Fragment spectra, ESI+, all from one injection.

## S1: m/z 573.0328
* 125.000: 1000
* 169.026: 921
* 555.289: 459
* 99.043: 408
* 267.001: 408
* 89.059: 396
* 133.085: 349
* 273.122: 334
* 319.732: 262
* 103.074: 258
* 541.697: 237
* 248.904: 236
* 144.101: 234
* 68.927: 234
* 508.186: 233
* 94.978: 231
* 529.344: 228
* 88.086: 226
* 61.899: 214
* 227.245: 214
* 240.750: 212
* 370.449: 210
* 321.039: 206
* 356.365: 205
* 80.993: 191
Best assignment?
Fragments with one fitting formula: 133.085 C6H13O3+, 99.043 C5H7O2+, 89.059 C4H9O2+. Often a marker: 133.085 (polyethylene glycol unit), 89.059 (polyethylene glycol unit); isomers are possible. RT = 512 s

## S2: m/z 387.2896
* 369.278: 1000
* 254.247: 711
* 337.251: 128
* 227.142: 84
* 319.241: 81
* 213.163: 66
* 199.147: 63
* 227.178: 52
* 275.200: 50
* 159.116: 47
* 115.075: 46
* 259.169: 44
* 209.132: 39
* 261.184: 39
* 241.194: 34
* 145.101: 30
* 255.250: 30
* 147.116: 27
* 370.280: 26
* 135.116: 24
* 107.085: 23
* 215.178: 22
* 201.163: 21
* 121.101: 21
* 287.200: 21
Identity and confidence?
[M+H-2H2O]+ of C25H42O5; probably Cholic Acid, Methyl Ester, COC(=O)CCC(C)C1CCC2C3C(O)CC4CC(O)CCC4(C)C3CC(O)C12C or a near isomer. RT = 530 s.
Structure candidates for C25H42O5 [M+H-2H2O]+, most likely first: Cholic Acid, Methyl Ester, COC(=O)CCC(C)C1CCC2C3C(O)CC4CC(O)CCC4(C)C3CC(O)C12C (0.35) | something else (0.65)
Assigned peaks: 115.075 C6H11O2+ | 159.116 C12H15+ | 199.147 C15H19+ | 213.163 C16H21+ | 227.142 C16H19O+ | 227.178 C17H23+ | 259.169 C17H23O2+ | 275.200 C18H27O2+ | 319.241 C24H31+ (CH8O3 lost) | 337.251 C24H33O+ (CH6O2 lost) | 369.278 C25H37O2+ (H2O lost)

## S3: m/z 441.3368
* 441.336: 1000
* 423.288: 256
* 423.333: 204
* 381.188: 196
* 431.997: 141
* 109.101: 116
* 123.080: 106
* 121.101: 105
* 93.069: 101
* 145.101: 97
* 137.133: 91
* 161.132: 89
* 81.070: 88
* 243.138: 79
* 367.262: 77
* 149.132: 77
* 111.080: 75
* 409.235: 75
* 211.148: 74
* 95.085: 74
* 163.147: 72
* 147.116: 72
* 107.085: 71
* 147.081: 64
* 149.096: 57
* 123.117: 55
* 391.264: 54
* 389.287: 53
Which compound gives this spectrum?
Tentative composition C29H45O3+. RT = 548 s.
Assigned peaks: 81.070 C6H9+ | 93.069 C7H9+ | 95.085 C7H11+ | 107.085 C8H11+ | 109.101 C8H13+ | 111.080 C7H11O+ | 121.101 C9H13+ | 123.080 C8H11O+ | 123.117 C9H15+ | 137.133 C10H17+ | 145.101 C11H13+ | 147.081 C10H11O+ | 147.116 C11H15+ | 149.096 C10H13O+ | 149.132 C11H17+ | 161.132 C12H17+ | 163.147 C12H19+ | 211.148 C16H19+ | 367.262 C25H35O2+ (C4H10O lost) | 441.336 C29H45O3+ (precursor)

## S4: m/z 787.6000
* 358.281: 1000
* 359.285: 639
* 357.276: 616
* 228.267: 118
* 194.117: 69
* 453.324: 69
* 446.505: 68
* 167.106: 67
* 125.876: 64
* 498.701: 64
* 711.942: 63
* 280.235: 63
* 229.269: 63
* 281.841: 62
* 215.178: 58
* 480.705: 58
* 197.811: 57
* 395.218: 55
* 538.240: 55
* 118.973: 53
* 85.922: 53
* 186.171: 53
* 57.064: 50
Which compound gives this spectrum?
Tentative composition C48H81O8+. The selected precursor is its M+2 isotope peak. RT = 532 s

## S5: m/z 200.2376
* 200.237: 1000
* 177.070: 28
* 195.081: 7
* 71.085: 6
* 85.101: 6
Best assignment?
Tentative composition C13H30N+. RT = 497 s

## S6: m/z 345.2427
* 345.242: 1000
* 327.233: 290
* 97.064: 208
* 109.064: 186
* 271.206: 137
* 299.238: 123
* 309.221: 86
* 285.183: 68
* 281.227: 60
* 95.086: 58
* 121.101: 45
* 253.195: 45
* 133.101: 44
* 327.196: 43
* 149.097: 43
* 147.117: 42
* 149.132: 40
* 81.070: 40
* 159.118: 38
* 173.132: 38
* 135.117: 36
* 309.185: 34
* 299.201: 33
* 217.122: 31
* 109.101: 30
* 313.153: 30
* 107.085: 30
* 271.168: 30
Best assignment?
Composition C22H33O3+; not identified further. RT = 525 s.
Assigned peaks: 81.070 C6H9+ | 95.086 C7H11+ | 97.064 C6H9O+ | 107.085 C8H11+ | 109.064 C7H9O+ | 109.101 C8H13+ | 121.101 C9H13+ | 133.101 C10H13+ | 135.117 C10H15+ | 147.117 C11H15+ | 149.132 C11H17+ | 173.132 C13H17+ | 217.122 C14H17O2+ | 253.195 C19H25+ (C3H8O3 lost) | 271.168 C18H23O2+ (C4H10O lost) | 271.206 C19H27O+ (C3H6O2 lost) | 285.183 C19H25O2+ (C3H8O lost) | 309.221 C22H29O+ (2 H2O lost) | 345.242 C22H33O3+ (precursor)

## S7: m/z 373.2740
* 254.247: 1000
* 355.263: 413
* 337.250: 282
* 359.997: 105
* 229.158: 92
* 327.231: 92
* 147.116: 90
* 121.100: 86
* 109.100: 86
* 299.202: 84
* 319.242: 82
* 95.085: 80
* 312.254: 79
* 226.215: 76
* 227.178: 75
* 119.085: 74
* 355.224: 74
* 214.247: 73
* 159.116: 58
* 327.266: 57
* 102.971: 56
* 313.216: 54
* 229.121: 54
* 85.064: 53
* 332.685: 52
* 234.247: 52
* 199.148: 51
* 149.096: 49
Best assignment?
Ion C24H37O3+, likely [M+H]+ of C24H36O3; structure open. RT = 507 s

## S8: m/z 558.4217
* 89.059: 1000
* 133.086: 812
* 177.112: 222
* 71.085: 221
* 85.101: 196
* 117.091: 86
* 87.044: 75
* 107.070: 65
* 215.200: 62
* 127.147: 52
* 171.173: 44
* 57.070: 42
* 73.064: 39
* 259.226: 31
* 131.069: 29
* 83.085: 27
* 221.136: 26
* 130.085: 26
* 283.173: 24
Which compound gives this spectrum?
Tentatively CCCCCCCCCOCCOCCOCCOCCOCCOCCOCCOCCOCCO (C27H56O10, [M+NH4]+). RT = 543 s.
Structure candidates for C27H56O10 [M+NH4]+, most likely first: CCCCCCCCCOCCOCCOCCOCCOCCOCCOCCOCCOCCO (0.54) | something else (0.46)
Assigned peaks: 57.070 C4H9+ | 71.085 C5H11+ | 85.101 C6H13+ | 87.044 C4H7O2+ | 89.059 C4H9O2+ | 107.070 C4H11O3+ | 117.091 C6H13O2+ | 127.147 C9H19+ | 133.086 C6H13O3+ | 171.173 C11H23O+ | 177.112 C8H17O4+ | 215.200 C13H27O2+

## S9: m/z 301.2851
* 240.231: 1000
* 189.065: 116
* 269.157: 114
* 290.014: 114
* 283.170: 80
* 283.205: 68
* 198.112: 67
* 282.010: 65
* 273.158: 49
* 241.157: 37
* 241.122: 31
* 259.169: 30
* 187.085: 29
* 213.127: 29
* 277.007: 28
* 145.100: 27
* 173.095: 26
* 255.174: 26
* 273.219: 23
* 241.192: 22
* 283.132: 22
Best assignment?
Ion C17H37N2O2+, likely [M+H]+ of C17H36N2O2; structure open. RT = 494 s.
Structure candidates for C17H36N2O2 [M+H]+, most likely first: lauramidopropyl dimethylamine oxide, CCCCCCCCCCCC(=O)NCCC[N+](C)(C)[O-] (0.40) | something else (0.60)
Assigned peaks: 240.231 C15H30NO+ (C2H7NO lost)

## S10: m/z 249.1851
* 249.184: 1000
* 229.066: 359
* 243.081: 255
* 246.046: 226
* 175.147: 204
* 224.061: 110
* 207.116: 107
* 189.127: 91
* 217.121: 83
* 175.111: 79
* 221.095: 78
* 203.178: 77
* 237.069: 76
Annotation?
Composition C16H25O2+; not identified further. This scan alone may not settle the call. RT = 513 s

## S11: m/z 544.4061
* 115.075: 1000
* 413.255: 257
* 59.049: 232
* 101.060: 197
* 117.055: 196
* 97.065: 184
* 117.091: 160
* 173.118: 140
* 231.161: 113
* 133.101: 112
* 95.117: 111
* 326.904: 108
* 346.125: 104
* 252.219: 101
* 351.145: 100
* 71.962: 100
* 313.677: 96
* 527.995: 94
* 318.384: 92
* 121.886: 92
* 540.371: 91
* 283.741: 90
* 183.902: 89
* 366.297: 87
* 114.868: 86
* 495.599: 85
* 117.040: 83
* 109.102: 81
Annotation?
Ion C26H58NO10+, likely [M+NH4]+ of C26H54O10; structure open. Likely class: Organooxygen compounds. This scan alone may not settle the call. RT = 514 s.
Structure candidates for C26H54O10 [M+NH4]+, most likely first: CCCCCCCCOCCOCCOCCOCCOCCOCCOCCOCCOCCO (0.28) | something else (0.72)
Assigned peaks: 59.049 C3H7O+ | 97.065 C6H9O+ | 101.060 C5H9O2+ | 109.102 C8H13+ | 115.075 C6H11O2+ | 117.055 C5H9O3+ | 117.091 C6H13O2+ | 133.101 C10H13+ | 231.161 C15H21NO+•

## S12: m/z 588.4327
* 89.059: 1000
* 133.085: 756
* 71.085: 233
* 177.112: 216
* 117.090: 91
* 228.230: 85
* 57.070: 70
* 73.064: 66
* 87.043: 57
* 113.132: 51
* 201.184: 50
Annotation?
Tentatively CCCCCCCCOCCOCCOCCOCCOCCOCCOCCOCCOCCOCCO (C28H58O11, [M+NH4]+). RT = 518 s.
Structure candidates for C28H58O11 [M+NH4]+, most likely first: CCCCCCCCOCCOCCOCCOCCOCCOCCOCCOCCOCCOCCO (0.50) | CCCCC(CC)COCCOCCOCCOCCOCCOCCOCCOCCOCCOCCO (0.06) | something else (0.44)
Assigned peaks: 57.070 C4H9+ | 71.085 C5H11+ | 73.064 C4H9O+ | 87.043 C4H7O2+ | 89.059 C4H9O2+ | 113.132 C8H17+ | 117.090 C6H13O2+ | 133.085 C6H13O3+ | 177.112 C8H17O4+ | 201.184 C12H25O2+

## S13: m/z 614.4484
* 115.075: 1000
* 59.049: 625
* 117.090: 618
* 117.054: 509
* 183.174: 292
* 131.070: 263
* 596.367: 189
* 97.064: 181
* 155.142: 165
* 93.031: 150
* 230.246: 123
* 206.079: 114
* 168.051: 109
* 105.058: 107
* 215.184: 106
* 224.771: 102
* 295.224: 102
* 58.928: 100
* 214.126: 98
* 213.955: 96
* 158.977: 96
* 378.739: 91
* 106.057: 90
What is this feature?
Ion C30H64NO11+, likely [M+NH4]+ of C30H60O11; structure open. Likely class: Organooxygen compounds. This scan alone may not settle the call. RT = 512 s.
Structure candidates for C30H60O11 [M+NH4]+, most likely first: CC(O)COC(C)COC(C)COC(C)COC(C)COC(C)COC(C)COC(C)COC(C)COCC1CO1 (in silico) (0.12) | something else (0.88)
Assigned peaks: 59.049 C3H7O+ | 97.064 C6H9O+ | 115.075 C6H11O2+ | 117.054 C5H9O3+ | 117.090 C6H13O2+ | 131.070 C6H11O3+ | 155.142 C10H19O+ | 158.977 CH3O9+ | 183.174 C12H23O+ | 230.246 C14H32NO+

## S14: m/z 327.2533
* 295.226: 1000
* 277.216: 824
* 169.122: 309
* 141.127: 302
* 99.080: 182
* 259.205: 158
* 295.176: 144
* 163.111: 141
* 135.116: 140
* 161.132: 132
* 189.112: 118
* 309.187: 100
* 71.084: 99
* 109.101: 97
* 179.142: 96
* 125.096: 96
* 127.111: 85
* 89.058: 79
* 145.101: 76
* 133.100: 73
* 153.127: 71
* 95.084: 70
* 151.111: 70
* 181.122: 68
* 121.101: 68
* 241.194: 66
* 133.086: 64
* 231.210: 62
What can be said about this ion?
Ion C19H35O4+, likely [M+H]+ of C19H34O4; structure open. RT = 518 s.
Structure candidates for C19H34O4 [M+H]+, most likely first: CCCCCC(=O)CCCC(=O)CCCCCCCC(=O)OC (in silico) (0.08) | methyl 9,12-dioxooctadecanoate, CCCCCCC(=O)CCC(=O)CCCCCCCC(=O)OC (0.05) | something else (0.87)
Assigned peaks: 99.080 C6H11O+ | 109.101 C8H13+ | 121.101 C9H13+ | 125.096 C8H13O+ | 127.111 C8H15O+ | 133.100 C10H13+ | 135.116 C10H15+ | 141.127 C9H17O+ | 145.101 C11H13+ | 151.111 C10H15O+ | 153.127 C10H17O+ | 161.132 C12H17+ | 163.111 C11H15O+ | 169.122 C10H17O2+ | 179.142 C12H19O+ | 181.122 C11H17O2+ | 189.112 C9H17O4+ | 231.210 C17H27+ (C2H8O4 lost) | 241.194 C18H25+ (CH10O4 lost) | 259.205 C18H27O+ (CH8O3 lost) | 277.216 C18H29O2+ (CH6O2 lost) | 295.226 C18H31O3+ (CH4O lost)

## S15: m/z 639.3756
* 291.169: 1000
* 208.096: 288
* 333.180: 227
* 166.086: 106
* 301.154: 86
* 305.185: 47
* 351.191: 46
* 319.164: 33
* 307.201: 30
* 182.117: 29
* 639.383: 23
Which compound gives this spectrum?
Ranked ion formulas (unconfirmed): C35H51N4O7+ (96% of fragment height). Fragments with one fitting formula: 166.086 C9H12NO2+. RT = 501 s

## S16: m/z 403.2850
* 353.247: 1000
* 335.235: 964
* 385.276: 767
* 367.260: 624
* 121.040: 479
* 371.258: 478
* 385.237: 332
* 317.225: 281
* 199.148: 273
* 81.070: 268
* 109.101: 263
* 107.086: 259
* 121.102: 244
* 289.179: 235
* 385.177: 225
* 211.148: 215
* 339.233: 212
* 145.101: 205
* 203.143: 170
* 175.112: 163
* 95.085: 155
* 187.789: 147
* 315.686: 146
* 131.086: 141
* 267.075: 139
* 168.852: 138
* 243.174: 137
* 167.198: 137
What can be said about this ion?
Ion C25H39O4+, likely [M+H]+ of C25H38O4; structure open. Likely class: Steroids and steroid derivatives. RT = 502 s.
Structure candidates, most likely first: COC(=O)CCC(C)C1CCC2C3C(=O)CC4CC(O)CCC4(C)C3CC(O)C12C as [M+H-H2O]+ (0.14) | COC(=O)CCC(C)C1CCC2C3C(=O)CC4CC5OC5CC4(C)C3CCC12C as [M+H]+ (0.04) | Methyl 3,6-dioxo-5beta-cholan-24-oate, COC(=O)CCC(C)C1CCC2C3CC(=O)C4CC(=O)CCC4(C)C3CCC12C as [M+H]+ (0.04) | something else (0.78)
Assigned peaks: 81.070 C6H9+ | 95.085 C7H11+ | 107.086 C8H11+ | 109.101 C8H13+ | 121.102 C9H13+ | 131.086 C10H11+ | 145.101 C11H13+ | 199.148 C15H19+ | 203.143 C14H19O+ | 211.148 C16H19+ | 243.174 C17H23O+ | 289.179 C18H25O3+ | 317.225 C24H29+ (CH10O4 lost) | 335.235 C24H31O+ (CH8O3 lost) | 353.247 C24H33O2+ (CH6O2 lost)

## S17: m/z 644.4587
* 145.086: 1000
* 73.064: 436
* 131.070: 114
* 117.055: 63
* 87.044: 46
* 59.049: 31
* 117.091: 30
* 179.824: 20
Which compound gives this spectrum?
Ion C31H66NO12+, likely [M+NH4]+ of C31H62O12; structure open. RT = 546 s.
Assigned peaks: 73.064 C4H9O+ | 87.044 C4H7O2+ | 117.055 C5H9O3+ | 131.070 C6H11O3+ | 145.086 C7H13O3+

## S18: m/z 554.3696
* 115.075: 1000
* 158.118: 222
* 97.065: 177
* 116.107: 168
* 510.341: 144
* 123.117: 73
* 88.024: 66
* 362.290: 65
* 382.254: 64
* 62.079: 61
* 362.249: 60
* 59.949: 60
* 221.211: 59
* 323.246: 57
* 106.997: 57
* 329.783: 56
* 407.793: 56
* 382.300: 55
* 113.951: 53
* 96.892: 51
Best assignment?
Tentative composition C30H52NO8+. RT = 497 s.
Structure candidates for C30H51NO8 [M+H]+, most likely first: CCC1OC(=O)CC(O)C(C)C(OC2OC(C)CC(N(C)C)C2O)C(C)CC(C)C(=O)C=CC2(C)OC2C1C (0.16) | CCC1OC(=O)C(C)=CC(C)C(OC2OC(C)CC(N(C)C)C2O)C(C)(OC)CC(C)C(=O)C(C)=CC1(C)O (0.03) | Izenamicin B2, CCC1OC(=O)CC(O)C(C)C(OC2OC(C)CC(N(C)C)C2O)C(C)CC(C)C(=O)C=CC(C)=CC1CO (0.03) | something else (0.78)
Assigned peaks: 97.065 C6H9O+ | 106.997 C2H3O5+ | 115.075 C6H11O2+ | 116.107 C6H14NO+ | 123.117 C9H15+ | 158.118 C8H16NO2+ | 510.341 C28H48NO7+ (C2H4O lost)

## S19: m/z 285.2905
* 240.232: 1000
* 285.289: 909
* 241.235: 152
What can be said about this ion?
Ion C17H37N2O+, likely [M+H]+ of C17H36N2O; structure open. RT = 492 s.
Structure candidates for C17H36N2O [M+H]+, most likely first: N-[3-(Dimethylamino)propyl]dodecanamide, CCCCCCCCCCCC(=O)NCCCN(C)C (0.29) | N-[2-(dimethylamino)ethyl]tridecanamide, CCCCCCCCCCCCC(=O)NCCN(C)C (0.06) | N-[3-(ethylamino)propyl]dodecanamide, CCCCCCCCCCCC(=O)NCCCNCC (0.04) | something else (0.61)
Assigned peaks: 240.232 C15H30NO+ (C2H7N lost) | 285.289 C17H37N2O+ (precursor)

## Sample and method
Source given for the study: environmental samples
Acquired on: LTQ Orbitrap Elite
Sample: latitude and longitude as deposited: 32.55 N, 117.08 W; method: LC-MS/MS positive mode, LTQ Orbitrap Elite; setting: river water (Tijuana River); extract: PPL solid-phase extraction; material: seawater or river water; site: Tijuana River
Project: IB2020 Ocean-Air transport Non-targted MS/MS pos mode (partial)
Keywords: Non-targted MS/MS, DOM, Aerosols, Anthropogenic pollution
